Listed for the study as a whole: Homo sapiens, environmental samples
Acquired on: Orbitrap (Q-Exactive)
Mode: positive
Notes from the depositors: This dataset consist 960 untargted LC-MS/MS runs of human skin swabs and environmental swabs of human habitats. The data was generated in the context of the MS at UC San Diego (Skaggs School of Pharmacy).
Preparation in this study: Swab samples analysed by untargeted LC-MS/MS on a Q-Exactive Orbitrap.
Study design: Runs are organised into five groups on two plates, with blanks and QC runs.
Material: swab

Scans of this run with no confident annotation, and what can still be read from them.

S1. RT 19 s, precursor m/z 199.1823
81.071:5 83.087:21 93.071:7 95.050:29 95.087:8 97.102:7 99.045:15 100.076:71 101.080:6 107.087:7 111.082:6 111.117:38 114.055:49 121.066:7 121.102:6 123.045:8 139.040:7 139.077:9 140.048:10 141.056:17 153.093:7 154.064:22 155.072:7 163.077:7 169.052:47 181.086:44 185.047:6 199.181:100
Small ions: 111.117 C8H15+, 100.076 C5H10NO+. Formula: undetermined. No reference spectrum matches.

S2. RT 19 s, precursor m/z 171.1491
83.050:2 83.086:10[C6H11+ (loss of C3H8N2O)] 87.056:11[C3H7N2O+ (loss of C6H12)] 89.071:67[C3H9N2O+ (loss of C6H10)] 90.075:1 97.102:2 107.087:2 111.044:6 115.050:7 139.039:11 171.149:100[C9H19N2O+ precursor]
Ion C9H19N2O+, likely [M+H]+ of C9H18N2O; structure open. Estimated probability 0.90.
Candidates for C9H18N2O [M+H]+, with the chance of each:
  3-Cyclohexyl-1,1-dimethylurea, CN(C)C(=O)NC1CCCCC1: 0.25
  1-Cyclohexyl-3-ethylurea, CCNC(=O)NC1CCCCC1: 0.05
  none of these: 0.70

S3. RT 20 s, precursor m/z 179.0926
91.056:3 95.051:4 95.061:24[C5H7N2+ (loss of C3H4N2O)] 105.035:3 119.049:7 120.057:4 135.082:4 137.082:100[C6H9N4+ (loss of C2H2O)] 138.086:8 147.044:12[C7H5N3O+•] 151.076:2 161.062:4 161.084:5 179.093:16[C8H11N4O+ precursor]
Ion C8H11N4O+, likely [M+H]+ of C8H10N4O; structure open. This scan alone may not settle the call. Estimated probability 0.85.

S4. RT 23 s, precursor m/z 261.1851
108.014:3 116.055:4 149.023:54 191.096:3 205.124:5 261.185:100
Best ion formula, uncertain: C17H25O2+. This scan alone may not settle the call.

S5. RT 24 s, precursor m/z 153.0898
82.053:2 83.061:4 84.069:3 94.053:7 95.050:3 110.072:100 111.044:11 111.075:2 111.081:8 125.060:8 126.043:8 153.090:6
Ion C9H13O2+, likely [M+H]+ of C9H12O2; structure open.

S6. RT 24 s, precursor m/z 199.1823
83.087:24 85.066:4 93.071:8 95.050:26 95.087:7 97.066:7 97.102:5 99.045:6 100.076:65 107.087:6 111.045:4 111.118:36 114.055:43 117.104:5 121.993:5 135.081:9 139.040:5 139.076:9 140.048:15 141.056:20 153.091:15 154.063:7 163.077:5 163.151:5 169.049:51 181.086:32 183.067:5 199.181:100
Small ions: 100.076 C5H10NO+. Formula: undetermined. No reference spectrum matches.

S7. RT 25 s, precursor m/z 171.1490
83.086:11[C6H11+ (loss of C3H8N2O)] 87.056:9[C3H7N2O+ (loss of C6H12)] 89.071:67[C3H9N2O+ (loss of C6H10)] 90.075:2 97.102:2 107.086:1 111.044:9 115.051:6 139.041:11 171.149:100[C9H19N2O+ precursor]
Ion C9H19N2O+, likely [M+H]+ of C9H18N2O; structure open. Estimated probability 0.89.
Candidates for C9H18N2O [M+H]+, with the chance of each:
  3-Cyclohexyl-1,1-dimethylurea, CN(C)C(=O)NC1CCCCC1: 0.25
  1-Cyclohexyl-3-ethylurea, CCNC(=O)NC1CCCCC1: 0.05
  none of these: 0.70

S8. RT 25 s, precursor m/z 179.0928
91.055:4 93.071:3 95.051:8 95.061:25[C5H7N2+ (loss of C3H4N2O)] 99.092:2 105.034:4 105.071:2 119.050:10 120.057:3 121.066:6 121.103:2 133.065:2 135.082:7 137.061:2 137.082:100[C6H9N4+ (loss of C2H2O)] 138.086:10 147.044:23[C7H5N3O+•] 151.077:2 161.062:6 161.084:5 163.077:3 179.093:17[C8H11N4O+ precursor]
Best ion formula, uncertain: C8H11N4O+. This scan alone may not settle the call. Estimated probability 0.78.
